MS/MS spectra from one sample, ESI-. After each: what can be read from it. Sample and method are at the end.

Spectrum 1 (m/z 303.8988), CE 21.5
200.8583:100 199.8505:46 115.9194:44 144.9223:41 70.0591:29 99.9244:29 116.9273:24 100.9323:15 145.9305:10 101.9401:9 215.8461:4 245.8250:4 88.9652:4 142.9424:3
Reads as inorganic or metal-containing ion. Estimated probability 0.80. Retention time: 3.4 min.

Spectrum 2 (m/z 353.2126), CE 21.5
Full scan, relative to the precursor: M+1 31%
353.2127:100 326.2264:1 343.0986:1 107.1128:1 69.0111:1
The ion is C23H29O3-. A better scan would help confirm this. Retention time: 3.4 min.

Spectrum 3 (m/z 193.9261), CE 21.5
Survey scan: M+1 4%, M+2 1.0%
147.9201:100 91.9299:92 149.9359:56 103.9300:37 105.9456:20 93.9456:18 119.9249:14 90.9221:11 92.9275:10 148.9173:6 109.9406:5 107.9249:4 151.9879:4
Reads as inorganic or metal-containing ion. Estimated probability 0.80. Retention time: 3.4 min.

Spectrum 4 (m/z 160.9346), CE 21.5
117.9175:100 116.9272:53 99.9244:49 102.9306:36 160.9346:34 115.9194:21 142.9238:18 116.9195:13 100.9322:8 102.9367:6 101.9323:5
Reads as inorganic or metal-containing ion. Estimated probability 0.80. The spectrum may be mixed. Retention time: 3.4 min.

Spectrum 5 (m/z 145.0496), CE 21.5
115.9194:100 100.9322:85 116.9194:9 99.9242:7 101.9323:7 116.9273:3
Reads as inorganic or metal-containing ion. Estimated probability 0.80. The spectrum may be mixed. Retention time: 3.4 min.

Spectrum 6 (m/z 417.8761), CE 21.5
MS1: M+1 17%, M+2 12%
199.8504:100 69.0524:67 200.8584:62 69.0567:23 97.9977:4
Reads as inorganic or metal-containing ion. Estimated probability 0.80. Retention time: 3.4 min.

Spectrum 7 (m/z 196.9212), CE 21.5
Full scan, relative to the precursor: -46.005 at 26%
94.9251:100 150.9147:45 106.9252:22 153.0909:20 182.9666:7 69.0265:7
Reads as inorganic or metal-containing ion. A better scan would help confirm this. Estimated probability 0.78. Retention time: 3.4 min.

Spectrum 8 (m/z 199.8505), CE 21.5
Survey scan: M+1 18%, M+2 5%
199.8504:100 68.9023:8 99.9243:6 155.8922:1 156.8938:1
Reads as inorganic or metal-containing ion. Estimated probability 0.80. Retention time: 3.4 min.

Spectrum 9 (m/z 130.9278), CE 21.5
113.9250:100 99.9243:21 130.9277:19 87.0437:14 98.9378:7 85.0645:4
Reads as inorganic or metal-containing ion. Estimated probability 0.80. Retention time: 3.4 min.

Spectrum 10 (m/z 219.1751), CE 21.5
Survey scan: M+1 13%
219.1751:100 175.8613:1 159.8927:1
Best ion formula, uncertain: C15H23O-. A better scan would help confirm this. Retention time: 3.4 min.

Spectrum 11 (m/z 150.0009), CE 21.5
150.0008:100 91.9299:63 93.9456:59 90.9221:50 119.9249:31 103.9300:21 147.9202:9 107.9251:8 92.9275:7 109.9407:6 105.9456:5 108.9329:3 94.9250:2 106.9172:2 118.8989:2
Reads as inorganic or metal-containing ion. Estimated probability 0.80. The spectrum may be mixed. Retention time: 3.4 min.

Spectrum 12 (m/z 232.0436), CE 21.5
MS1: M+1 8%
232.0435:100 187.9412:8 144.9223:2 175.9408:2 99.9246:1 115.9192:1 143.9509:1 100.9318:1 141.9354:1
Reads as inorganic or metal-containing ion. Estimated probability 0.80. Retention time: 3.4 min.

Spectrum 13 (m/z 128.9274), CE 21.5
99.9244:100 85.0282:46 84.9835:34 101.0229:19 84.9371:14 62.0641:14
Reads as inorganic or metal-containing ion. Estimated probability 0.80. The spectrum may be mixed. Retention time: 3.4 min.

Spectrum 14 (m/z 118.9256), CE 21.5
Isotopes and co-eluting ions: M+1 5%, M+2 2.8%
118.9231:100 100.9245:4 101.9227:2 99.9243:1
Reads as inorganic or metal-containing ion. Estimated probability 0.80. Retention time: 3.4 min.

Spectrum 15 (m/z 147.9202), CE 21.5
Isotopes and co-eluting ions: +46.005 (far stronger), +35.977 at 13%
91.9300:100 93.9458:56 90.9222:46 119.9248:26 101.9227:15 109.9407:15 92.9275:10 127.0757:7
Reads as inorganic or metal-containing ion. Estimated probability 0.80. Retention time: 3.4 min.

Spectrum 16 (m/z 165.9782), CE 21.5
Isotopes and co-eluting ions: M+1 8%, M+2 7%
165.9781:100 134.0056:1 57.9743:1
Reads as inorganic or metal-containing ion. A better scan would help confirm this. Estimated probability 0.78. Retention time: 3.4 min.

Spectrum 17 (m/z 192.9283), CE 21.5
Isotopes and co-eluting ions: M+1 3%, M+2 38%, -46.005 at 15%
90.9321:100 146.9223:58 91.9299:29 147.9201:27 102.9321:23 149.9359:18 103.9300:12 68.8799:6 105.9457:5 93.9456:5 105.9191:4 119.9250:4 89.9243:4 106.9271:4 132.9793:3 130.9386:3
Reads as inorganic or metal-containing ion. Estimated probability 0.80. Retention time: 3.4 min.

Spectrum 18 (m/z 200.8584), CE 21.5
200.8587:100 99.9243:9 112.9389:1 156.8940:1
Reads as inorganic or metal-containing ion. Estimated probability 0.80. Retention time: 3.4 min.

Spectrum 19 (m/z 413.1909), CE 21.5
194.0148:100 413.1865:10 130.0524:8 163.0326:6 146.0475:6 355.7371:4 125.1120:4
Likely formula C23H30N2O3S ([M-H]-, ion C23H29N2O3S-). Estimated probability 0.72. Retention time: 3.4 min.
Annotated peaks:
- 163.0326 = C8H7N2S-
- 194.0148 = C8H6N2O2S-•
- 413.1865 = C23H29N2O3S- precursor
Possible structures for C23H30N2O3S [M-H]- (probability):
- Cc1ccc2nc(S(=O)(=O)Cc3cc(C(C)(C)C)c(O)c(C(C)(C)C)c3)[nH]c2c1 (in silico) 15%
- other 85%

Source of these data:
Organism: Solanum lycopersicum
Acquired on: Thermo Q Exactive Plus Orbitrap
Treatment: control (no waterlogging)
Material: roots
Strain: Moneymaker
Extract: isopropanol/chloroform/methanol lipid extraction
Method: C30 reversed phase, negative mode
Study: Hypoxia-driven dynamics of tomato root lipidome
